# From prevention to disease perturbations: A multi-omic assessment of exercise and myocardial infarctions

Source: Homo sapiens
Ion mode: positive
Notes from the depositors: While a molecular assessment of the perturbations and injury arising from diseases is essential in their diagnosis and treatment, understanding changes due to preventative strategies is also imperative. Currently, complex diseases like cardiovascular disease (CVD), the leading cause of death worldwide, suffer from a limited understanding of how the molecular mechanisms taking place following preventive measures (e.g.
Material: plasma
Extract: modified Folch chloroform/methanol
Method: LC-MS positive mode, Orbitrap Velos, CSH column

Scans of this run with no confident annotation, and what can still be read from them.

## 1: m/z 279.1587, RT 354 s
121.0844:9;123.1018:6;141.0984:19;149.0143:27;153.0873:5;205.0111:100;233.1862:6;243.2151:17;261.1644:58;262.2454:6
Composition C16H23O4+; not identified further. A better scan would help confirm this. Some main peaks are unassigned, so the spectrum may be mixed.

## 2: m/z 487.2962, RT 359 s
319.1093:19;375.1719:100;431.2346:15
[M+H]+ of C29H43O4P; best candidate, uncertain: CC(C)(C)c1cc2c(c(C(C)(C)C)c1)OP(=O)(O)Oc1c(cc(C(C)(C)C)cc1C(C)(C)C)C2.
Ranked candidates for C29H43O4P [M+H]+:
- CC(C)(C)c1cc2c(c(C(C)(C)C)c1)OP(=O)(O)Oc1c(cc(C(C)(C)C)cc1C(C)(C)C)C2, p=0.54
- CC(C)(C)c1ccc2c(C(C)(C)C)c1Cc1c(C(C)(C)C)ccc(c1C(C)(C)C)OP(=O)(O)O2, p=0.04
- COP1(=O)Oc2c(cc(C(C)(C)C)cc2C(C)(C)C)-c2cc(C(C)(C)C)cc(C(C)(C)C)c2O1, p=0.04
- CC(C)(C)c1cc2c(c(C(C)(C)C)c1)Cc1c(cc(C(C)(C)C)cc1C(C)(C)C)OP(=O)(O)O2, p=0.04
- none of these, p=0.34
Peak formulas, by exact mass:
- 319.1093 C17H20O4P+
- 375.1719 C21H28O4P+
- 431.2346 C25H36O4P+

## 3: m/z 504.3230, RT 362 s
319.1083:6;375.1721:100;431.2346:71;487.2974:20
Ion formula probably C29H47NO4P+.
Ranked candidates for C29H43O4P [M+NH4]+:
- CC(C)(C)c1cc2c(c(C(C)(C)C)c1)OP(=O)(O)Oc1c(cc(C(C)(C)C)cc1C(C)(C)C)C2, p=0.47
- none of these, p=0.53
Peak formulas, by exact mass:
- 319.1083 C17H20O4P+
- 375.1721 C21H28O4P+
- 431.2346 C25H36O4P+
- 487.2974 C29H44O4P+

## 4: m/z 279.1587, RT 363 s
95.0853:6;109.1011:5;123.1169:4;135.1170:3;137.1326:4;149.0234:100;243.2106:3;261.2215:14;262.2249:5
C16H23O4+; most likely C16H22O4 as [M+H]+. No structure assigned.
Ranked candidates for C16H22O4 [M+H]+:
- Dibutyl phthalate, CCCCOC(=O)c1ccccc1C(=O)OCCCC, p=0.30
- Diisobutyl phthalate, CC(C)COC(=O)c1ccccc1C(=O)OCC(C)C, p=0.07
- MEHP, CCCCC(CC)COC(=O)c1ccccc1C(=O)O, p=0.05
- none of these, p=0.58
Peak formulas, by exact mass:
- 95.0853 C7H11+
- 109.1011 C8H13+
- 149.0234 C8H5O3+

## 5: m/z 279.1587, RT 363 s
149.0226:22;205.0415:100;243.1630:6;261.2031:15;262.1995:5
Composition C16H23O4+; not identified further. A better scan would help confirm this. Some main peaks are unassigned, so the spectrum may be mixed.

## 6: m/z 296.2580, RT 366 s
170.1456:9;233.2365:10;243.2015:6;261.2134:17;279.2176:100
Composition C18H34NO2+; not identified further. A better scan would help confirm this.

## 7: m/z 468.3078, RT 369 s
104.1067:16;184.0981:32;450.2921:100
Composition C22H47NO7P+; not identified further.

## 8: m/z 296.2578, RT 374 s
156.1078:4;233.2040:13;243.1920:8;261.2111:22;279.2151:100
Composition C18H34NO2+; not identified further. A better scan would help confirm this. Some main peaks are unassigned, so the spectrum may be mixed.

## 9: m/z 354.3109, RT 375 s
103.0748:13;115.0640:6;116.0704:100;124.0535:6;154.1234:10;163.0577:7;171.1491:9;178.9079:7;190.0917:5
Formula candidates: C20H40N3O2+ 0.49. Small ions: 171.1491 C9H19N2O+, 116.0704 C5H10NO2+.

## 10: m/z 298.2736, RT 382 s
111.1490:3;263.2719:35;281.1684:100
Ion formula probably C18H36NO2+. A better scan would help confirm this. Some main peaks are unassigned, so the spectrum may be mixed.

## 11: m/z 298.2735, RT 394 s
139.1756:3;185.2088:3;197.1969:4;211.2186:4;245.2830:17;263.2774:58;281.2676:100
Composition C18H36NO2+; not identified further. A better scan would help confirm this. Some main peaks are unassigned, so the spectrum may be mixed.

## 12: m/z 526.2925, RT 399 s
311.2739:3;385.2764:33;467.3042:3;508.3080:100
Ion formula probably C27H45NO7P+. Some main peaks are unassigned, so the spectrum may be mixed.

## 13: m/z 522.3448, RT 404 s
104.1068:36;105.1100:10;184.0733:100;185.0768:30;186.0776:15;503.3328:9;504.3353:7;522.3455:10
Ion formula probably C26H51NO7P+. The selected precursor is its M+2 isotope peak.

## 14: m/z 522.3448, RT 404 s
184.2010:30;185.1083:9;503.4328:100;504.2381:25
Ion formula probably C26H51NO7P+. The selected precursor is its M+2 isotope peak.

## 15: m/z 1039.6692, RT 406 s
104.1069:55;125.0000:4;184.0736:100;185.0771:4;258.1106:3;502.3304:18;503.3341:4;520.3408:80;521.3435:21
Ion formula probably C52H101N2O14P2+. Class: Glycerophospholipids.
Peak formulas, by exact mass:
- 104.1069 C5H14NO+
- 184.0736 C5H15NO4P+
